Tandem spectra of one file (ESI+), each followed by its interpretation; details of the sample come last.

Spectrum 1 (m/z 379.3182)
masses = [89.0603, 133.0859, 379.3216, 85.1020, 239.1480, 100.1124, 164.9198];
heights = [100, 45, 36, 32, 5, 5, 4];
label = ["", "", "C22H44NaO3+ precursor", "C6H13+", "", "", ""]
What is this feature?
Best ion formula, uncertain: C22H44NaO3+. tR 1.5 min.

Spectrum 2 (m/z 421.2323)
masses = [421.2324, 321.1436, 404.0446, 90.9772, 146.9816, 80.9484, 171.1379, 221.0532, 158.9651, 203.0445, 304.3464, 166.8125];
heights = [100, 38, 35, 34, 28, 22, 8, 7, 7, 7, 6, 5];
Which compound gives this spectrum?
The ion is C18H39NaO7P+. tR 1.5 min.

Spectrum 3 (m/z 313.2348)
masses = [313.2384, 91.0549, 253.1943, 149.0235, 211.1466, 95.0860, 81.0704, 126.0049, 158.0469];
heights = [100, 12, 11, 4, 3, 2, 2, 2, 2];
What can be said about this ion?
Fragments with one fitting formula: 95.0860 C7H11+, 91.0549 C7H7+, 81.0704 C6H9+. Commonly read as 91.0549 (benzyl or tropylium), though other structures fit. tR 1.6 min.

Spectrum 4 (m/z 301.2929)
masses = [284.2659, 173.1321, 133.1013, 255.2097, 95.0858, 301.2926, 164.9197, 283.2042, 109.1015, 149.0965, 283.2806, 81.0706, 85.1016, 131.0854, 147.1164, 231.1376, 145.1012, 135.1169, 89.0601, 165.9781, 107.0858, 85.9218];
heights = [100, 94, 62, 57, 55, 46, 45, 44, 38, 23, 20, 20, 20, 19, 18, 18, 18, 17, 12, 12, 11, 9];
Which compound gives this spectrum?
Best ion formula, uncertain: C18H38NO2+. The selected precursor is its M+1 isotope peak. tR 1.6 min.

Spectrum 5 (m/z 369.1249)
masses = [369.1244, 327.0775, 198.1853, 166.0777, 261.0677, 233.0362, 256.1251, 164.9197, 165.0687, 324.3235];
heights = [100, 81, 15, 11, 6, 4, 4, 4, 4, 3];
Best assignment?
The ion is C21H22O4P+. This scan alone may not settle the call. tR 1.6 min.

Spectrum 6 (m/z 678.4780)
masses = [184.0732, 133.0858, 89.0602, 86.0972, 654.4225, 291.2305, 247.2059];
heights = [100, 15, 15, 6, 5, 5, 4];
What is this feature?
Fragments with one fitting formula: 89.0602 C4H9O2+, 86.0972 C5H12N+. Commonly read as 89.0602 (polyethylene glycol unit), though other structures fit. tR 1.7 min.

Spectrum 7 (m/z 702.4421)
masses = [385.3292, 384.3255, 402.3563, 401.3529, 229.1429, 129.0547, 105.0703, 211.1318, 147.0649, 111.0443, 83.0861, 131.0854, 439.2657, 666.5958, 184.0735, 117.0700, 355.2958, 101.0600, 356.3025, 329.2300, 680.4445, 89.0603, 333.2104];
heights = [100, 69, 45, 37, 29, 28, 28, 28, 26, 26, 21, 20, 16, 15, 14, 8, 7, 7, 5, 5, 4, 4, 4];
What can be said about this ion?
Best ion formula, uncertain: C36H64NO12+. This scan alone may not settle the call. tR 1.7 min.

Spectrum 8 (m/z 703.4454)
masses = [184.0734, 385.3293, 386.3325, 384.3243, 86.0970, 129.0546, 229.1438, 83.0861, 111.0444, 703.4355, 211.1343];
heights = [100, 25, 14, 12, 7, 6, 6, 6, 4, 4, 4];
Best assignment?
Fragments with one fitting formula: 129.0546 C6H9O3+, 86.0970 C5H12N+, 83.0861 C6H11+. tR 1.7 min.

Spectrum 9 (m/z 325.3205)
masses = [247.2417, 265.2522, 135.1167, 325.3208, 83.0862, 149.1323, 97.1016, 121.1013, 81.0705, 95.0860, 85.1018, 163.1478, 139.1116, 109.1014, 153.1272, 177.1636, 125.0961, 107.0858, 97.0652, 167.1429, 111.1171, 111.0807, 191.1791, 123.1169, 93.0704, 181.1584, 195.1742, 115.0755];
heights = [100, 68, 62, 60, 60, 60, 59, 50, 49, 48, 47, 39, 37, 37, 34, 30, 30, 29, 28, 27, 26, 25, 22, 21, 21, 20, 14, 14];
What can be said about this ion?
Fragments with one fitting formula: 125.0961 C8H13O+, 123.1169 C9H15+, 121.1013 C9H13+, 115.0755 C6H11O2+, 111.1171 C8H15+, 111.0807 C7H11O+, 109.1014 C8H13+, 107.0858 C8H11+, 97.1016 C7H13+, 97.0652 C6H9O+, 95.0860 C7H11+, 93.0704 C7H9+, 85.1018 C6H13+, 83.0862 C6H11+, 81.0705 C6H9+. tR 1.7 min.

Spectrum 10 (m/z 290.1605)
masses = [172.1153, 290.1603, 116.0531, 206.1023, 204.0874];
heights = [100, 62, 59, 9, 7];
label = ["C9H18NS+", "C14H28NOS2+ precursor", "C5H10NS+", "", "C9H18NS2+"]
Which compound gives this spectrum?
Ion C14H28NOS2+, likely [M+H]+ of C14H27NOS2; structure open. tR 1.7 min.

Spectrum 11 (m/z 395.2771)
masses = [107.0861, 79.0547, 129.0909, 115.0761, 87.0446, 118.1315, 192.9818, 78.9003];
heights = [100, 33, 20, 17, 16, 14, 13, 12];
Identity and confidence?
Fragments with one fitting formula: 115.0761 C6H11O2+, 107.0861 C8H11+, 87.0446 C4H7O2+, 79.0547 C6H7+. tR 1.7 min.

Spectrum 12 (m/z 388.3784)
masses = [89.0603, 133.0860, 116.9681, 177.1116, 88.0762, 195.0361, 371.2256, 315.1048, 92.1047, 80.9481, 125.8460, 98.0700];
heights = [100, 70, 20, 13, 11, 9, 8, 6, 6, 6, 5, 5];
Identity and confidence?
Fragments with one fitting formula: 133.0860 C6H13O3+, 89.0603 C4H9O2+, 88.0762 C4H10NO+. Commonly read as 133.0860 (polyethylene glycol unit), 89.0603 (polyethylene glycol unit), though other structures fit. tR 1.8 min.

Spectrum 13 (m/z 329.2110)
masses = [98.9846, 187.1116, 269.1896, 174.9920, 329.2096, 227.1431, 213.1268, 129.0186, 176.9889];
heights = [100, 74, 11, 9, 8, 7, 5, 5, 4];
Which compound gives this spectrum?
Ion C21H29O3+, likely [M+H]+ of C21H28O3; structure open. Some main peaks are unassigned, so the spectrum may be mixed. tR 1.8 min.

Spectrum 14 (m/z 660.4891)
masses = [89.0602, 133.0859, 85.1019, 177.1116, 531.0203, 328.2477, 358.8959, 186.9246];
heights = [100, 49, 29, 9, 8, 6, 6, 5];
label = ["C4H9O2+", "C6H13O3+", "C6H13+", "", "", "", "", ""]
What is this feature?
[M+NH4]+ of C32H66O12; a weak lead is CCCCCCCCCCOCCOCCOCCOCCOCCOCCOCCOCCOCCOCCOCCO or something close to it. Likely class: Organooxygen compounds. tR 1.8 min.
Candidates for C32H66O12 [M+NH4]+, with the chance of each: CCCCCCCCCCOCCOCCOCCOCCOCCOCCOCCOCCOCCOCCOCCO 0.35 | something else 0.65

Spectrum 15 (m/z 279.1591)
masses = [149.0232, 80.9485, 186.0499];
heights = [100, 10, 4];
label = ["C8H5O3+", "", ""]
What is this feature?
Ion C16H23O4+, likely [M+H]+ of C16H22O4; structure open. tR 1.8 min.
Candidates for C16H22O4 [M+H]+, with the chance of each: O=C1CCC2(CC1)OOC1(O2)C2CC3CC(C2)CC1C3 0.16 | Diisobutyl phthalate, CC(C)COC(=O)c1ccccc1C(=O)OCC(C)C 0.06 | Dibutyl phthalate, CCCCOC(=O)c1ccccc1C(=O)OCCCC 0.05 | something else 0.73

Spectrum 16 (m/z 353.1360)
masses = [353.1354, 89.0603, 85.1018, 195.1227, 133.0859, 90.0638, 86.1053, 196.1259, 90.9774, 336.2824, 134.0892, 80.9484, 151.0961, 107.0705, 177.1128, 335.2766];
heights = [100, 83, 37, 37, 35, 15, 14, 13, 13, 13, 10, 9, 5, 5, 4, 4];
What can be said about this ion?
Fragments with one fitting formula: 133.0859 C6H13O3+, 107.0705 C4H11O3+, 89.0603 C4H9O2+, 85.1018 C6H13+. Commonly read as 133.0859 (polyethylene glycol unit), 89.0603 (polyethylene glycol unit), though other structures fit. tR 1.8 min.

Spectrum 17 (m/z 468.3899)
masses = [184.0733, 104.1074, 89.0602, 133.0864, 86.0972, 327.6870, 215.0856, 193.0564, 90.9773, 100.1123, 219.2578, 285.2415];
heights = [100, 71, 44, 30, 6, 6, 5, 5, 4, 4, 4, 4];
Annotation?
Fragments with one fitting formula: 133.0864 C6H13O3+, 104.1074 C5H14NO+, 89.0602 C4H9O2+, 86.0972 C5H12N+. Commonly read as 133.0864 (polyethylene glycol unit), 104.1074 (choline), 89.0602 (polyethylene glycol unit), though other structures fit. tR 1.8 min.

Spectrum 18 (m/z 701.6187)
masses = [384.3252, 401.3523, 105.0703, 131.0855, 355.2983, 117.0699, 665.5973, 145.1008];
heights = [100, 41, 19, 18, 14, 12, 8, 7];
label = ["", "", "C8H9+", "C10H11+", "", "C9H9+", "", "C11H13+"]
Identity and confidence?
Best ion formula, uncertain: C44H81N2O4+. tR 1.9 min.
Candidates for C44H80N2O4 [M+H]+, with the chance of each: CCCCCCC(O)CCCCCCCCCCC(=O)NCc1cccc(CNC(=O)CCCCCCCCCCC(O)CCCCCC)c1 0.33 | something else 0.67

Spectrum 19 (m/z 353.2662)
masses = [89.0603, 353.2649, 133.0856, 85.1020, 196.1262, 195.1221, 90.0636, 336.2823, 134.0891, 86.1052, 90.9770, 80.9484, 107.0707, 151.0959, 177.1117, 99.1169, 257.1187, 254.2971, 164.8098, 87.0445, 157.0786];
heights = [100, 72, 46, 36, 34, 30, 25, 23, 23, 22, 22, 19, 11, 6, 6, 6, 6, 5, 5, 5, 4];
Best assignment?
Fragments with one fitting formula: 107.0707 C4H11O3+, 99.1169 C7H15+, 89.0603 C4H9O2+, 85.1020 C6H13+. Commonly read as 89.0603 (polyethylene glycol unit), though other structures fit. tR 1.9 min.

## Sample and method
Species: Homo sapiens
Acquired on: Exactive (Thermo Scientific)
Strain: HepG2
Treatment: untreated control
Material: hepatoma cells
Extract: chloroform/methanol
Title: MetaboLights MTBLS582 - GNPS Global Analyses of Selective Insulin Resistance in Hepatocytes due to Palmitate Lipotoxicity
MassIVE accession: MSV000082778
